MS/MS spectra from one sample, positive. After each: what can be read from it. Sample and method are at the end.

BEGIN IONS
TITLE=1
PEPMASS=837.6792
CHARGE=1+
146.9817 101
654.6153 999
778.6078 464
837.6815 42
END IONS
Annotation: Probably SM 42:1;O2, C47H95N2O6P, as [M+Na]+. Estimated probability 0.83. RT = 24.2 min.
Peak formulas, by exact mass: 837.6815 = C47H95N2NaO6P+ precursor; 778.6078 = C44H86NNaO6P+; 146.9817 = C2H5NaO4P+

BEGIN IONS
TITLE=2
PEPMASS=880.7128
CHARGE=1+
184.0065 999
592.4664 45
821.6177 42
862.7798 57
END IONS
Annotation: Ion formula probably C52H99NO7P+. A better scan would help confirm this. Estimated probability 0.73. RT = 24.3 min

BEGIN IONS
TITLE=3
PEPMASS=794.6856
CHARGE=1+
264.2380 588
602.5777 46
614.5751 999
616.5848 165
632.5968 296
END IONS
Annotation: The ion is C48H92NO7+. A better scan would help confirm this. RT = 24.4 min

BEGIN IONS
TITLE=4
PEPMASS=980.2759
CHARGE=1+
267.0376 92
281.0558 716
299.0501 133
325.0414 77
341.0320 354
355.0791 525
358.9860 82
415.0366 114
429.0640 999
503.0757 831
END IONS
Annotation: Reads as siloxane background ion. A better scan would help confirm this. Estimated probability 0.93. RT = 24.5 min

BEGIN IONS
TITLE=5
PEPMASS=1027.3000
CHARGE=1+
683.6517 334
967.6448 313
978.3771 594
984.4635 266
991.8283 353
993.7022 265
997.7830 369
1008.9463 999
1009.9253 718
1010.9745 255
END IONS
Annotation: Reads as siloxane background ion. A better scan would help confirm this. Estimated probability 0.93. RT = 24.6 min

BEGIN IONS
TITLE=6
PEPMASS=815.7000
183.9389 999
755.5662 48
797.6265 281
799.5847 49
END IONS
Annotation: Ion formula probably C47H96N2O6P+. A better scan would help confirm this. Some main peaks are unassigned, so the spectrum may be mixed. RT = 24.6 min

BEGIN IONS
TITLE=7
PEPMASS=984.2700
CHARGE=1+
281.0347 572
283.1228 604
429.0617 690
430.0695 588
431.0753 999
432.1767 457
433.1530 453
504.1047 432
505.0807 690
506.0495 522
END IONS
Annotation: Reads as siloxane background ion. A better scan would help confirm this. Estimated probability 0.93. RT = 24.7 min

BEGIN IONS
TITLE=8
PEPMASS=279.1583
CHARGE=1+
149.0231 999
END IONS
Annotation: C16H23O4+; most likely C16H22O4 as [M+H]+. No structure assigned. Estimated probability 0.88. RT = 24.7 min.
Ranked candidates for C16H22O4 [M+H]+: Dibutyl phthalate, CCCCOC(=O)c1ccccc1C(=O)OCCCC (0.28); Diisobutyl phthalate, CC(C)COC(=O)c1ccccc1C(=O)OCC(C)C (0.07); Octyl hydrogen phthalate, CCCCCCCCOC(=O)c1ccccc1C(=O)O (0.06); other (0.59)
Peak formulas, by exact mass: 149.0231 = C8H5O3+

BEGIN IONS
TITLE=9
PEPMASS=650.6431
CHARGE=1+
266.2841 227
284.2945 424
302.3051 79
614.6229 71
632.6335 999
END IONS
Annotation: Tentatively the lipid Cer 42:1;O2 (C42H83NO3, [M+H]+). Estimated probability 0.67. RT = 24.7 min.
Peak formulas, by exact mass: 632.6335 = C42H82NO2+; 614.6229 = C42H80NO+; 302.3051 = C18H40NO2+; 284.2945 = C18H38NO+; 266.2841 = C18H36N+

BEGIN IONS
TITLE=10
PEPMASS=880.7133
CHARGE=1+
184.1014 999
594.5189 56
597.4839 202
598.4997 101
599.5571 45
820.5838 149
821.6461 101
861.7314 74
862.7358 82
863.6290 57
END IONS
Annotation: Ion formula probably C52H99NO7P+. A better scan would help confirm this. Estimated probability 0.79. RT = 24.8 min.
Peak formulas, by exact mass: 597.4839 = C32H70O7P+

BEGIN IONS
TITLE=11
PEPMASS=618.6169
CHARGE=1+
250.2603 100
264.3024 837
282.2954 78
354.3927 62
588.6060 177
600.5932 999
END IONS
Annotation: Ion formula probably C41H80NO2+. A better scan would help confirm this. Some main peaks are unassigned, so the spectrum may be mixed. RT = 24.9 min

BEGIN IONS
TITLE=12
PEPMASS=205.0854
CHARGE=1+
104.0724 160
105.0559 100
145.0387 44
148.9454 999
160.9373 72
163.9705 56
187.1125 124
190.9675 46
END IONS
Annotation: The ion is C12H13O3+. A better scan would help confirm this. Some main peaks are unassigned, so the spectrum may be mixed. RT = 24.9 min

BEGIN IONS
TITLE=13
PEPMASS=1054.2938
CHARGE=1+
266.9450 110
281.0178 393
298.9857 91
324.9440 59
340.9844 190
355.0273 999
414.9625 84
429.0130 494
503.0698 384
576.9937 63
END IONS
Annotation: Reads as siloxane background ion. A better scan would help confirm this. Estimated probability 0.93. RT = 24.9 min

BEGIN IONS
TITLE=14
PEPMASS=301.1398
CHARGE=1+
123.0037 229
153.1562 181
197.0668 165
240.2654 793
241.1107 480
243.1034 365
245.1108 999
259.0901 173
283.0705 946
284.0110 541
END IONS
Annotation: The ion is C16H22NaO4+. Another ion of the same compound would help confirm this. RT = 25.0 min

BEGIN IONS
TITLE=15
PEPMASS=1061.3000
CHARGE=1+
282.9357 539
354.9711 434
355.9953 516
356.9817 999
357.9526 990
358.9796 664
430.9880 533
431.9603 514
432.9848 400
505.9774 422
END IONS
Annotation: Reads as siloxane background ion. A better scan would help confirm this. Estimated probability 0.93. RT = 25.1 min

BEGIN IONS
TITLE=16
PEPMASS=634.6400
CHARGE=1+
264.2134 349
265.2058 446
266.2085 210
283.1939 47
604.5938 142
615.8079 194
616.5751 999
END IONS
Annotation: Reads as inorganic or metal-containing ion. Estimated probability 0.80. RT = 25.3 min

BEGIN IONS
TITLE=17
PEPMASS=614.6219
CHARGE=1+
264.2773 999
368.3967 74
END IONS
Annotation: Ion formula probably C42H80NO+. Another ion of the same compound would help confirm this. Some main peaks are unassigned, so the spectrum may be mixed. RT = 25.3 min

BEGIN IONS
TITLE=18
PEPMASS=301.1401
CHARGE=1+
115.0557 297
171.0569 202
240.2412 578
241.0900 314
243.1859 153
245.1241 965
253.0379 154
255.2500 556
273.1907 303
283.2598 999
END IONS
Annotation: Ion formula probably C16H22NaO4+. A better scan would help confirm this. RT = 25.5 min

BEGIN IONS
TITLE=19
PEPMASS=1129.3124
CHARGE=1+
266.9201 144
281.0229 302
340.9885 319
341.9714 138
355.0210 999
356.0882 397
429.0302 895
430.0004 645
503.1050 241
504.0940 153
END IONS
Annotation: Reads as siloxane background ion. A better scan would help confirm this. Estimated probability 0.93. RT = 25.5 min

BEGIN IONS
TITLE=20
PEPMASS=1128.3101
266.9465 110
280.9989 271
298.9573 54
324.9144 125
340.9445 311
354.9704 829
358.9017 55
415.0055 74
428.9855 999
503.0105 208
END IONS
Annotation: Reads as siloxane background ion. A better scan would help confirm this. Estimated probability 0.93. RT = 25.5 min

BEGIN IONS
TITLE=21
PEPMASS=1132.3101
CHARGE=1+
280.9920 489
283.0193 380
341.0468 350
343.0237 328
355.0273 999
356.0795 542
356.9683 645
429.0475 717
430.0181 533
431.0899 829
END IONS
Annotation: Reads as siloxane background ion. A better scan would help confirm this. Estimated probability 0.93. RT = 25.5 min

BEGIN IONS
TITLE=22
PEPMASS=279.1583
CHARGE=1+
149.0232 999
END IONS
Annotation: C16H23O4+; most likely C16H22O4 as [M+H]+. No structure assigned. Estimated probability 0.79. RT = 25.6 min.
Ranked candidates for C16H22O4 [M+H]+: Dibutyl phthalate, CCCCOC(=O)c1ccccc1C(=O)OCCCC (0.27); Diisobutyl phthalate, CC(C)COC(=O)c1ccccc1C(=O)OCC(C)C (0.08); Octyl hydrogen phthalate, CCCCCCCCOC(=O)c1ccccc1C(=O)O (0.07); other (0.58)
Peak formulas, by exact mass: 149.0232 = C8H5O3+

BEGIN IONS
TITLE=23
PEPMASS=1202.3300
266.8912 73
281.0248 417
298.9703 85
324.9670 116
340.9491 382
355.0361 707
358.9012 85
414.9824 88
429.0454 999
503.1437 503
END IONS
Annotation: Reads as siloxane background ion. A better scan would help confirm this. Estimated probability 0.93. RT = 25.7 min

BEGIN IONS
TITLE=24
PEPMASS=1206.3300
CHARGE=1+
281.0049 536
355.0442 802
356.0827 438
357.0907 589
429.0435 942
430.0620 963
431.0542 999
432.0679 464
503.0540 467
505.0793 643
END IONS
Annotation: Reads as siloxane background ion. A better scan would help confirm this. Estimated probability 0.93. RT = 25.7 min

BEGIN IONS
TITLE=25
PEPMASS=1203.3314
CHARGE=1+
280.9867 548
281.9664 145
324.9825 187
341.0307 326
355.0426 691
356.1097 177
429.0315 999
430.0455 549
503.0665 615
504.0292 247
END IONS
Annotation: Reads as siloxane background ion. A better scan would help confirm this. Estimated probability 0.93. RT = 25.9 min

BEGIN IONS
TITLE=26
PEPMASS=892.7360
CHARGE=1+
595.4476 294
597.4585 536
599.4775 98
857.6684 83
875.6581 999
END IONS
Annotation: The ion is C57H98NO6+. A better scan would help confirm this. Some main peaks are unassigned, so the spectrum may be mixed. RT = 25.9 min

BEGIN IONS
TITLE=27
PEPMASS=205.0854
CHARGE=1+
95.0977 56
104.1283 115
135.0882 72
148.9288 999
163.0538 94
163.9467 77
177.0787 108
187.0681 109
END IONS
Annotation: The ion is C12H13O3+. A better scan would help confirm this. Some main peaks are unassigned, so the spectrum may be mixed. RT = 25.9 min

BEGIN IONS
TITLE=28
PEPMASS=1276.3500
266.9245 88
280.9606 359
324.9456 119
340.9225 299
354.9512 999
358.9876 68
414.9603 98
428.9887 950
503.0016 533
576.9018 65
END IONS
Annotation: Reads as siloxane background ion. A better scan would help confirm this. Estimated probability 0.93. RT = 26.0 min

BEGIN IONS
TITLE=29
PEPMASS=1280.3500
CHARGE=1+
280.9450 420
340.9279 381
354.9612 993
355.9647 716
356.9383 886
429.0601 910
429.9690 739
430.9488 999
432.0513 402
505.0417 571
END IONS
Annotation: Reads as siloxane background ion. A better scan would help confirm this. Estimated probability 0.93. RT = 26.0 min

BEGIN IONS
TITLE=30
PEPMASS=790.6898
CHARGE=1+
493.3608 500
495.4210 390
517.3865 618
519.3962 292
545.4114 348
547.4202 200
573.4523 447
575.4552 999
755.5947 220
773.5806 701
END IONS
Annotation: Ion formula probably C49H92NO6+. Some main peaks are unassigned, so the spectrum may be mixed. RT = 26.1 min

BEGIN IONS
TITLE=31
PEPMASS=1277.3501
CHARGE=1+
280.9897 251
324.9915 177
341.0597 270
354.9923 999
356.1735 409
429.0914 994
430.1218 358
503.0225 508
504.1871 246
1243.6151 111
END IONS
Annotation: Reads as siloxane background ion. A better scan would help confirm this. Estimated probability 0.93. RT = 26.2 min

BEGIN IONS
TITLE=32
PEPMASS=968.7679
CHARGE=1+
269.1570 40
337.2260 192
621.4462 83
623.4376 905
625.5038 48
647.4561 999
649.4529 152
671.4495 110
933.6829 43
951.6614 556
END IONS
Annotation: Ion formula probably C63H102NO6+. RT = 26.3 min

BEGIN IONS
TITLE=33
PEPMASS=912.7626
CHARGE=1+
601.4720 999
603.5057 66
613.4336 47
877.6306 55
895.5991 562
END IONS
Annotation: Ion formula probably C57H102NO7+. A better scan would help confirm this. RT = 26.3 min

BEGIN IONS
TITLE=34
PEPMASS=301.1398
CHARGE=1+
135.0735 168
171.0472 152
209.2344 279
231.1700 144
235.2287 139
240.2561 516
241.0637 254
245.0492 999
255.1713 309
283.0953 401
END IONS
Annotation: Ion formula probably C16H22NaO4+. RT = 26.3 min

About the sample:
Source: Homo sapiens
Instrument: LTQ Velos ETD
Method: LC-MS/MS lipidomics, positive mode
Clinical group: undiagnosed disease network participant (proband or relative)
Material: blood plasma
Title: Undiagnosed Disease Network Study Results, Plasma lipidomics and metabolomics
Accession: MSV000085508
